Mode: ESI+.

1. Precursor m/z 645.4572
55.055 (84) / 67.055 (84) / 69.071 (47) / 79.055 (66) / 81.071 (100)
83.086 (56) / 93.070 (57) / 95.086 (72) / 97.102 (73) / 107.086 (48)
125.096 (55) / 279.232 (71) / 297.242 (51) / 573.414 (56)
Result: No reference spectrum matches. Formula: undetermined. Low-mass fragments fit 125.096 C8H13O+, 107.086 C8H11+, 97.102 C7H13+, 95.086 C7H11+, 93.070 C7H9+, 83.086 C6H11+, 81.071 C6H9+, 79.055 C6H7+. Collision energy 27.5.

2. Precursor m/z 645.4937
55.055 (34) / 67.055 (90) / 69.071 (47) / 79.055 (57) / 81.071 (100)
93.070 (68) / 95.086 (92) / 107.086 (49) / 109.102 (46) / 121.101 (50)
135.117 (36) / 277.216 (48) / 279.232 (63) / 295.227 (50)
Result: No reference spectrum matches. Formula: undetermined. Low-mass fragments fit 135.117 C10H15+, 121.101 C9H13+, 109.102 C8H13+, 107.086 C8H11+, 95.086 C7H11+, 93.070 C7H9+, 81.071 C6H9+, 79.055 C6H7+. Collision energy 27.5.

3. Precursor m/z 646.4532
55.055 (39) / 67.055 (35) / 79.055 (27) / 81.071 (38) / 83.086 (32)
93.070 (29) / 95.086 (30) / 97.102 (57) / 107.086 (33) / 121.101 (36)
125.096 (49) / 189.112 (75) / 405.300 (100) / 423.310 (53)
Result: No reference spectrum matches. Formula: undetermined. Low-mass fragments fit 125.096 C8H13O+, 121.101 C9H13+, 107.086 C8H11+, 97.102 C7H13+, 95.086 C7H11+, 93.070 C7H9+, 83.086 C6H11+. Collision energy 27.5.

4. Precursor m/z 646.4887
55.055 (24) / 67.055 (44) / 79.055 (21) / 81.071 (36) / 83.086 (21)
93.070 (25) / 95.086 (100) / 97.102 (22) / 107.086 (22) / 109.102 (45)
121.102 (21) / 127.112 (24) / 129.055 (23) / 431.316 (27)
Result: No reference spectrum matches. Formula: undetermined. Low-mass fragments fit 129.055 C6H9O3+, 127.112 C8H15O+, 121.102 C9H13+, 109.102 C8H13+, 107.086 C8H11+, 97.102 C7H13+, 95.086 C7H11+, 93.070 C7H9+, 83.086 C6H11+, 81.071 C6H9+, 79.055 C6H7+. Collision energy 27.5.

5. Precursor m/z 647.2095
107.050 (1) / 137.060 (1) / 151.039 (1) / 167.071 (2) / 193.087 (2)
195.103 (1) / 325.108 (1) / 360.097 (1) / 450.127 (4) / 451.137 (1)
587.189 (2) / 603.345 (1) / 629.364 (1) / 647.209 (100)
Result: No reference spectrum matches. Formula: undetermined. Neutral losses: C2H4O2 to 587.189. Low-mass fragments fit 137.060 C8H9O2+, 107.050 C7H7O+. Collision energy 27.5.

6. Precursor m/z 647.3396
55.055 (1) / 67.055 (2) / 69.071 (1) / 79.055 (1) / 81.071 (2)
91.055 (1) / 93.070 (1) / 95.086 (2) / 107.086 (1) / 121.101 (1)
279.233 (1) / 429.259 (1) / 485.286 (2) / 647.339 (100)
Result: Ion C33H52NaO11+, likely [M+Na]+ of C33H52O11; structure open. Estimated probability 0.78. Collision energy 27.5.
Fragment ions: 55.055 C4H7+; 67.055 C5H7+; 69.071 C5H9+; 79.055 C6H7+; 81.071 C6H9+; 91.055 C7H7+; 93.070 C7H9+; 95.086 C7H11+; 107.086 C8H11+; 121.101 C9H13+; 279.233 C18H31O2+; 485.286 C27H42NaO6+; 647.339 precursor

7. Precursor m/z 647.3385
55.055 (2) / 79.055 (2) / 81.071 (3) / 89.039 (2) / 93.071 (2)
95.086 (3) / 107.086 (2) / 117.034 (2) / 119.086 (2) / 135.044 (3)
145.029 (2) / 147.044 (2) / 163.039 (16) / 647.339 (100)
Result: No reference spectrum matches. Formula: undetermined. Low-mass fragments fit 119.086 C9H11+, 107.086 C8H11+, 95.086 C7H11+, 93.071 C7H9+, 89.039 C7H5+, 81.071 C6H9+, 79.055 C6H7+. Collision energy 27.5.

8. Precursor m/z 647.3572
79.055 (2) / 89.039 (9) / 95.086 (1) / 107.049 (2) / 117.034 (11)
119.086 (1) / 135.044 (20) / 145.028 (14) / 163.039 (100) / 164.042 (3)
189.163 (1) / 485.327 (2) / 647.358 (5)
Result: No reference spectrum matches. Candidate ion formulas, none certain: C39H51O8+ 0.71. Top candidate: [M+H]+ of C39H50O8. Under C39H51O8+: fragment formulas: 163.039 C9H7O3+, 145.028 C9H5O2+, 135.044 C8H7O2+, 117.034 C8H5O+, 89.039 C7H5+. Collision energy 27.5.

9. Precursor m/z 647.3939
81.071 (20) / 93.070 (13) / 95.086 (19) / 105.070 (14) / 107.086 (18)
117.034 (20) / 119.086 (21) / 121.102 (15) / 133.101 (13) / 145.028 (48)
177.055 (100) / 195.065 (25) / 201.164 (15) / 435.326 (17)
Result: Ion C40H55O7+, likely [M+H]+ of C40H54O7; structure open. Class: Prenol lipids. Estimated probability 0.80. Collision energy 27.5.
Fragment ions: 81.071 C6H9+; 93.070 C7H9+; 95.086 C7H11+; 105.070 C8H9+; 107.086 C8H11+; 117.034 C8H5O+; 119.086 C9H11+; 121.102 C9H13+; 133.101 C10H13+; 145.028 C9H5O2+; 177.055 C10H9O3+; 195.065 C10H11O4+; 201.164 C15H21+; 435.326 C30H43O2+

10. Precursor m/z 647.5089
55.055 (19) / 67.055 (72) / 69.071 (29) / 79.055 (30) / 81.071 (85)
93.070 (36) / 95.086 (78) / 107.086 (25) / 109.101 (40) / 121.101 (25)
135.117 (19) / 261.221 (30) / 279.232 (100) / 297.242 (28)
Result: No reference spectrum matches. Candidate ion formulas, none certain: C36H71O9+ 0.77. Top candidate: [M+H]+ of C36H70O9. Under C36H71O9+: main product ions: 297.242 C18H33O3+, 279.232 C18H31O2+, 261.221 C18H29O+, 135.117 C10H15+, 121.101 C9H13+, 109.101 C8H13+, 107.086 C8H11+, 95.086 C7H11+, 93.070 C7H9+, 81.071 C6H9+, 79.055 C6H7+, 69.071 C5H9+, 67.055 C5H7+, 55.055 C4H7+. Collision energy 27.5.

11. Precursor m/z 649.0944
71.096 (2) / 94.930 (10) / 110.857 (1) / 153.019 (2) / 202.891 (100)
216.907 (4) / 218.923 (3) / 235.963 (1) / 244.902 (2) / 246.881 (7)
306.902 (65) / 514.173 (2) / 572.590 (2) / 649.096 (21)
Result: Reads as inorganic or metal-containing ion. Estimated probability 0.80. Collision energy 27.5.

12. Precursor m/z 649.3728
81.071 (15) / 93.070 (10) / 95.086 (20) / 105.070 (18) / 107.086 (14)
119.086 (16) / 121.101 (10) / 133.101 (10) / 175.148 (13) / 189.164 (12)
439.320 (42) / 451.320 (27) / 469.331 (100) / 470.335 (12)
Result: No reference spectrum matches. Candidate ion formulas, none certain: C39H53O8+ 0.59. Top candidate: [M+H]+ of C39H52O8. Under C39H53O8+: main product ions: 469.331 C30H45O4+, 451.320 C30H43O3+, 439.320 C29H43O3+, 189.164 C14H21+, 175.148 C13H19+, 133.101 C10H13+, 121.101 C9H13+, 119.086 C9H11+, 107.086 C8H11+, 105.070 C8H9+, 95.086 C7H11+, 93.070 C7H9+, 81.071 C6H9+. Collision energy 27.5.

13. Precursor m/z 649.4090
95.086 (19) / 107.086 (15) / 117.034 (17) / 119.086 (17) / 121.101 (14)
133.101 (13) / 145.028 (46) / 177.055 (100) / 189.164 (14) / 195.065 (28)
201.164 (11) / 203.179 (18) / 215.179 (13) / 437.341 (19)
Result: [M+H]+ of C40H56O7; a weak lead is Eucalyptolic acid, COc1cc(C=CC(=O)OC2C(O)CC3(C)C(CCC4(C)C3CC=C3C5CC(C)(C)CCC5(C(=O)O)CCC34C)C2(C)C)ccc1O or something close to it. Class: Prenol lipids. Estimated probability 0.52. Collision energy 27.5.
Fragment ions: 95.086 C7H11+; 107.086 C8H11+; 117.034 C8H5O+; 119.086 C9H11+; 121.101 C9H13+; 133.101 C10H13+; 145.028 C9H5O2+; 177.055 C10H9O3+; 189.164 C14H21+; 195.065 C10H11O4+; 201.164 C15H21+; 203.179 C15H23+; 215.179 C16H23+; 437.341 C30H45O2+

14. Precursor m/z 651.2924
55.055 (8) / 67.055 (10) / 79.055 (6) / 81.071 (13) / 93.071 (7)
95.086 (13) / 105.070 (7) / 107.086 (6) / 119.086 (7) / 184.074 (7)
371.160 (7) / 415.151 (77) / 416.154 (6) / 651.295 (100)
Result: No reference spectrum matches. Formula: undetermined. Low-mass fragments fit 119.086 C9H11+, 107.086 C8H11+, 105.070 C8H9+, 95.086 C7H11+, 93.071 C7H9+, 81.071 C6H9+, 79.055 C6H7+. Collision energy 27.5.

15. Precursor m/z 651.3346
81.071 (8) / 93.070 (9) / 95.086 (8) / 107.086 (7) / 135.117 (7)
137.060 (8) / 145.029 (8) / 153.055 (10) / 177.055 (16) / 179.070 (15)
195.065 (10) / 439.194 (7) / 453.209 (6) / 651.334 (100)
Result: Tentative composition C32H52NaO12+. Estimated probability 0.58. Collision energy 27.5.
Fragment ions: 81.071 C6H9+; 93.070 C7H9+; 95.086 C7H11+; 107.086 C8H11+; 135.117 C10H15+; 137.060 C8H9O2+; 145.029 C9H5O2+; 153.055 C8H9O3+; 177.055 C10H9O3+; 179.070 C10H11O3+; 195.065 C10H11O4+; 439.194 C20H32NaO9+; 453.209 C21H34NaO9+; 651.334 precursor

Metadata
Source given for the study: Callistemon rigidus
MS platform: Q Exactive
Dataset: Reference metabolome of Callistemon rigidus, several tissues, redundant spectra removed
